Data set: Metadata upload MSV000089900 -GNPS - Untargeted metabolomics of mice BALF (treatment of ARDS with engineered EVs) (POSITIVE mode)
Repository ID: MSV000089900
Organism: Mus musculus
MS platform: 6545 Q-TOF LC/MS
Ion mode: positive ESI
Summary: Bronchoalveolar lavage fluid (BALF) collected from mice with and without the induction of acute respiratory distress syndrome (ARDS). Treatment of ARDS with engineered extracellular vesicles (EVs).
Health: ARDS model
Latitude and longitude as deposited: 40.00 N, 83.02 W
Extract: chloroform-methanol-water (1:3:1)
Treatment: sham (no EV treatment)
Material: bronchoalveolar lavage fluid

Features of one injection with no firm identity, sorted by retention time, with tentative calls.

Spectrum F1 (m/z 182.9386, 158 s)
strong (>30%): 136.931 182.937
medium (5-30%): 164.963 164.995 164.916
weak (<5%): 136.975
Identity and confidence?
Reads as inorganic or metal-containing ion.

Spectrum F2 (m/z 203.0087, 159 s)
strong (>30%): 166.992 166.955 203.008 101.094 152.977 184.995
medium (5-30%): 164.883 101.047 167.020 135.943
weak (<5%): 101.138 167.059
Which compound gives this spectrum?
Tentative composition C5H9NaO5P+. This ion alone may not settle the call. Much of the strong signal is not assigned to this ion.

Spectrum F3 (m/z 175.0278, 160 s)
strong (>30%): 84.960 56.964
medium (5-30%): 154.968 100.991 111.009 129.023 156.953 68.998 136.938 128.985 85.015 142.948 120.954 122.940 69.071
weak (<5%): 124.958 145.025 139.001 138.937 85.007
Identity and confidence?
Reads as inorganic or metal-containing ion.

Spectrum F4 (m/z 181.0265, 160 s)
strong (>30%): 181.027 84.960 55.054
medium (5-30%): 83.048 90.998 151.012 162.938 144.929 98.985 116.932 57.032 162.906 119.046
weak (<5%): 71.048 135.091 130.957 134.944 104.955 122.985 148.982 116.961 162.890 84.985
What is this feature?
Tentative composition C5H10O5P+. A better scan would help confirm this.

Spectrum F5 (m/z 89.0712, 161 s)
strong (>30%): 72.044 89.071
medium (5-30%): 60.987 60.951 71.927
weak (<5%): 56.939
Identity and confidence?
C3H9N2O+; most likely C3H8N2O as [M+H]+. No structure assigned.
Fragment ions: 89.071 = C3H9N2O+ (precursor); 72.044 = C3H6NO+ (NH3 lost)
Chance of each structure for C3H8N2O [M+H]+: 0.14 1,1-Dimethylurea, CN(C)C(N)=O; 0.08 alaninamide, CC(N)C(N)=O; 0.03 beta-alaninamide, NCCC(N)=O; 0.75 something else

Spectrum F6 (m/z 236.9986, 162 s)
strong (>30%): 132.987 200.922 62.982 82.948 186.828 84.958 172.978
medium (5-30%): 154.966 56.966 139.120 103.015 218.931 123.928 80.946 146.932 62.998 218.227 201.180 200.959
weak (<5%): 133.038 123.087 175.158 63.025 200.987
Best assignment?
Reads as inorganic or metal-containing ion.

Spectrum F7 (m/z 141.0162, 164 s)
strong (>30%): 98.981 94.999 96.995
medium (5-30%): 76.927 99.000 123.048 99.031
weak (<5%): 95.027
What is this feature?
Tentative composition C4H6NaO4+. This ion alone may not settle the call. Much of the strong signal is not assigned to this ion.

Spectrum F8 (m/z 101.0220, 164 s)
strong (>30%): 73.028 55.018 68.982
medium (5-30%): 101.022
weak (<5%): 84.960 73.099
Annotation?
C4H5O3+; most likely C4H4O3 as [M+H]+. No structure assigned.
Fragment ions: 73.028 = C3H5O2+ (CO lost); 55.018 = C3H3O+ (CH2O2 lost)

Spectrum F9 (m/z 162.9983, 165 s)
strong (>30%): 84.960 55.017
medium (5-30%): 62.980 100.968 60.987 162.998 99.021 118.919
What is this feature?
Reads as inorganic or metal-containing ion.

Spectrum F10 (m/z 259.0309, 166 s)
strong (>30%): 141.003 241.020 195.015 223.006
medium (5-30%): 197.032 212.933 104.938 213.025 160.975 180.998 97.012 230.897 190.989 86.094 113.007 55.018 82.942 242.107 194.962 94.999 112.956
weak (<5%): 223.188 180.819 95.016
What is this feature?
Neutral losses: H2O to 241.020, CH2O2 to 213.025, CH2O2 + H2O to 195.015.

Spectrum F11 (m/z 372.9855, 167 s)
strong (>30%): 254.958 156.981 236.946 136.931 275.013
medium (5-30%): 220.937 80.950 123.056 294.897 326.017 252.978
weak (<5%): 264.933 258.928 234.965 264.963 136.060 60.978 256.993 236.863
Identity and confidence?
Reads as inorganic or metal-containing ion.

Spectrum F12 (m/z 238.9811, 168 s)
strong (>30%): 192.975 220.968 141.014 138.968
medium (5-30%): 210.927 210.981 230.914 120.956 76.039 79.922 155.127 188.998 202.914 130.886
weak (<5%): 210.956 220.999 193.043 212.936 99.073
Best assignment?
Reads as inorganic or metal-containing ion.

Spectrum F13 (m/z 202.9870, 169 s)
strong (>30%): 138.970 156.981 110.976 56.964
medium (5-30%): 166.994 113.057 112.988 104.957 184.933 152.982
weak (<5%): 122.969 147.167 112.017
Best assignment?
Reads as inorganic or metal-containing ion.

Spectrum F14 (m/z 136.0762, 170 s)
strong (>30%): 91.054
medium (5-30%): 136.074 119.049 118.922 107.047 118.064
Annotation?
Ion formula C8H10NO+; adduct and structure open. Likely class: Phenols. A better scan would help confirm this.
Fragment ions: 119.049 = C8H7O+ (NH3 lost); 91.054 = C7H7+ (CH3NO lost)

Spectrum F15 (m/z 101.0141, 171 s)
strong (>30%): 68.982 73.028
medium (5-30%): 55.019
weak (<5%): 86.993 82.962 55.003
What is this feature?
Unassigned.
